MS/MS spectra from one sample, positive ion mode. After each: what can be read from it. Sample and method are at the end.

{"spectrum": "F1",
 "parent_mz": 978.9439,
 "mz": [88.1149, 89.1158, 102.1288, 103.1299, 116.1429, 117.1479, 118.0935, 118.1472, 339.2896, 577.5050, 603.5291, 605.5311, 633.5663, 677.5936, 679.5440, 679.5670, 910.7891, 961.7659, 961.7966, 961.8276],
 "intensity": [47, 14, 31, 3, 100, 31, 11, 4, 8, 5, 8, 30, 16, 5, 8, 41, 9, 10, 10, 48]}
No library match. No confident formula. Fragments with one fitting formula: 116.1429 C7H18N+, 102.1288 C6H16N+. It comes off at 651 s.

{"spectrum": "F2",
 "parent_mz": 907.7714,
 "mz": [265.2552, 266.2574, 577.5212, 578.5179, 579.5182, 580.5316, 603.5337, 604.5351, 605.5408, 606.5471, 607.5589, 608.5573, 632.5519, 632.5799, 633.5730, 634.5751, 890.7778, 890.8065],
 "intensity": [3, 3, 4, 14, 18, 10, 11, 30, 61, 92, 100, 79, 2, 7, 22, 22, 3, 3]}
Best ion formula, uncertain: C57H104NaO6+. Another ion of the same compound would help confirm this. It comes off at 645 s.

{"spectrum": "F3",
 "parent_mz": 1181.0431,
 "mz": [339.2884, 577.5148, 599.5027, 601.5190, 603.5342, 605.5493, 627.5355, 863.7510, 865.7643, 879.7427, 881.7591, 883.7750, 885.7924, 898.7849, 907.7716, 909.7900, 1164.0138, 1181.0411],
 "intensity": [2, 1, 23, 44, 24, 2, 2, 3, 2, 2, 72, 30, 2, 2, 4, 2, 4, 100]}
Best ion formula, uncertain: C75H138NO8+. Likely class: Glycerolipids. Estimated probability 0.65. It comes off at 666 s.

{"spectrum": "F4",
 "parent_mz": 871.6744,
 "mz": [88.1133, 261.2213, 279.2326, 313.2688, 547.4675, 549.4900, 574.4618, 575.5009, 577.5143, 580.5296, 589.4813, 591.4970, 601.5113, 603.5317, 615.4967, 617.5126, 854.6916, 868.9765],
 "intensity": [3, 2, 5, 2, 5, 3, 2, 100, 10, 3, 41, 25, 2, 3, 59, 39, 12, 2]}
Best ion formula, uncertain: C55H92NaO6+. It comes off at 575 s.

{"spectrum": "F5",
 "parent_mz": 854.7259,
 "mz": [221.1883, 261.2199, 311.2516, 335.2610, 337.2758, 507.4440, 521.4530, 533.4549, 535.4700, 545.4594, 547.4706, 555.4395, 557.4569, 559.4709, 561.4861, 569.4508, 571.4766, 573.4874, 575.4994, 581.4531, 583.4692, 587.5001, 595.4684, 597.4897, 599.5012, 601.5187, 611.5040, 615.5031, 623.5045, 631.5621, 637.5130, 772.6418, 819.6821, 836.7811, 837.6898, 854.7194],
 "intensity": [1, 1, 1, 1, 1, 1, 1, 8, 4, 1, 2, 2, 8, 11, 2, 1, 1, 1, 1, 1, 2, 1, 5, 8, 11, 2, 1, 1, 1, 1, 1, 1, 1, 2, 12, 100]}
Ion formula C54H96NO6+; adduct and structure open. Likely class: Glycerolipids. Estimated probability 0.98. It comes off at 580 s.

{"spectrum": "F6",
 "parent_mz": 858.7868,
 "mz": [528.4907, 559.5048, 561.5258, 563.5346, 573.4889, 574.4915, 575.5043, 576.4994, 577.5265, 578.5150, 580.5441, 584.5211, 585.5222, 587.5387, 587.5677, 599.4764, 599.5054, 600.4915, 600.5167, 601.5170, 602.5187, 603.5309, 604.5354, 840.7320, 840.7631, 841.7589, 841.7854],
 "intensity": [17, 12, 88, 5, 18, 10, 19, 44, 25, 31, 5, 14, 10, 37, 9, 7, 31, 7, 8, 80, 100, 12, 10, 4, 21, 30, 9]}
Best ion formula, uncertain: C55H104NO5+. Likely class: Glycerolipids. Estimated probability 0.84. It comes off at 632 s.

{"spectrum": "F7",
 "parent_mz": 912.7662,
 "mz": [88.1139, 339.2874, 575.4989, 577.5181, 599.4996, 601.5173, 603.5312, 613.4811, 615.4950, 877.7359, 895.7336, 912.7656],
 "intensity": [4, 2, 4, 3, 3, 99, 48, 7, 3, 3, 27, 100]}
Best ion formula, uncertain: C57H102NO7+. It comes off at 582 s.

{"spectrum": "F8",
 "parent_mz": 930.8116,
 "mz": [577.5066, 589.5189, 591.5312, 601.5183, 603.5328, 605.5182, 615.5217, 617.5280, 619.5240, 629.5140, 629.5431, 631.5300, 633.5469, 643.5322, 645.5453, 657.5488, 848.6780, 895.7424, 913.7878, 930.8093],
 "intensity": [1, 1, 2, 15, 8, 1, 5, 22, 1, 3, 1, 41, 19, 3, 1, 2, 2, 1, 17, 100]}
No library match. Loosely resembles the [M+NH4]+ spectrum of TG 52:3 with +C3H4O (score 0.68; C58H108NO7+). No confident formula. Neutral losses: NH3 to 913.7878. It comes off at 578 s.

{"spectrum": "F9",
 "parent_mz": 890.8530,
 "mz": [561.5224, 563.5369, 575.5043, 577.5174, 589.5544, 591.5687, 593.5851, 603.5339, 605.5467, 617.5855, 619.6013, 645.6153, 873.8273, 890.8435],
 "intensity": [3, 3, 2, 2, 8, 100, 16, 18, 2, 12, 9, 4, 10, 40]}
Ion formula C57H112NO5+; adduct and structure open. This scan alone may not settle the call. It comes off at 668 s.

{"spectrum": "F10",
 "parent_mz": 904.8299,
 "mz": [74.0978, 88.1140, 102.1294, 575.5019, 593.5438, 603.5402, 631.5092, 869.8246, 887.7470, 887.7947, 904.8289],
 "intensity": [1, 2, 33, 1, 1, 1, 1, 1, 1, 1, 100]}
Best ion formula, uncertain: C57H108NO6+. What was isolated is the M+2 isotope of that ion. It comes off at 603 s.

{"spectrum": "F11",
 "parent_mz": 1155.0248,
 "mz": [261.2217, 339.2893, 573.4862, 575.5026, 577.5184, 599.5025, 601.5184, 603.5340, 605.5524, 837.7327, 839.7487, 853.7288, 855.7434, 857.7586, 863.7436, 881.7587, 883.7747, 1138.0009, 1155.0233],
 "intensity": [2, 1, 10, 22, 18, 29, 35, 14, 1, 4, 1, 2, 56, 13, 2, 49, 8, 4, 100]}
Tentatively CCCCCC=CCC=CCCCCCCCC(=O)OCC(COC(=O)CCCCCCCC=CCC=CCCCCC)OC(=O)CCCCCC(CCCCCCCCCCC)OC(=O)CCCCCCCCCCCCCCC or a related isomer (C73H132O8, [M+NH4]+). It comes off at 666 s.

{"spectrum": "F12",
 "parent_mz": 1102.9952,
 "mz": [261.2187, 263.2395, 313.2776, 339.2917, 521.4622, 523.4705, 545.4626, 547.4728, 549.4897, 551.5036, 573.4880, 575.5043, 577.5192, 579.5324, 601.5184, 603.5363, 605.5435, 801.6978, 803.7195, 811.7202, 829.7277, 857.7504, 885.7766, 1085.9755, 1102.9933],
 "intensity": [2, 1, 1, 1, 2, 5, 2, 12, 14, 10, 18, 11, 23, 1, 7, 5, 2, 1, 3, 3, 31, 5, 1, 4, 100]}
Best ion formula, uncertain: C69H132NO8+. It comes off at 666 s.

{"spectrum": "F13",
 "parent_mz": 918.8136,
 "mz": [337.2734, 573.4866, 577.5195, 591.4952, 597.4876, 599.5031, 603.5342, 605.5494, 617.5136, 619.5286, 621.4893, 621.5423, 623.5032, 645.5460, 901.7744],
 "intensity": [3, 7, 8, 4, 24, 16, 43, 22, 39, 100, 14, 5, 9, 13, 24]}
Best ion formula, uncertain: C57H108NO7+. It comes off at 582 s.

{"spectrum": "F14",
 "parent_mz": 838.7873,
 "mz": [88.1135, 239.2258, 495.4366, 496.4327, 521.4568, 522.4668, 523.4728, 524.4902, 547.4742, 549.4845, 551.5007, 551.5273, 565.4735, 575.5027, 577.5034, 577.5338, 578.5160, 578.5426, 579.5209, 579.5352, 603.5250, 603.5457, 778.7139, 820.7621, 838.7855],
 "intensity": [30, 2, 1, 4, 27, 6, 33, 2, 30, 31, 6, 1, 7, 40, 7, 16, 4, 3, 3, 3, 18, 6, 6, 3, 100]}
Best ion formula, uncertain: C52H104NO6+. It comes off at 599 s.

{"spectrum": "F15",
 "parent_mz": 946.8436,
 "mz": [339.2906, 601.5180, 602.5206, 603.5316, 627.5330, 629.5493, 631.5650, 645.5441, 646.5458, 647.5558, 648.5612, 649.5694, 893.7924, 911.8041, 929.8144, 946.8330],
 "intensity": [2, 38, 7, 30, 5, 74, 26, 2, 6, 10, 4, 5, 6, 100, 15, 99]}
Best ion formula, uncertain: C59H112NO7+. It comes off at 575 s.

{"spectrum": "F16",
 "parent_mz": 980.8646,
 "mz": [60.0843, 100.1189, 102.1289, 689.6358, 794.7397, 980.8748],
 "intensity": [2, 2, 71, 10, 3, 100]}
Best ion formula, uncertain: C63H114NO6+. Estimated probability 0.81. It comes off at 601 s.

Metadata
Sample origin: Homo sapiens
Sample: material: white adipose tissue; method: positive ion mode; treatment: vehicle control (untreated)
Study: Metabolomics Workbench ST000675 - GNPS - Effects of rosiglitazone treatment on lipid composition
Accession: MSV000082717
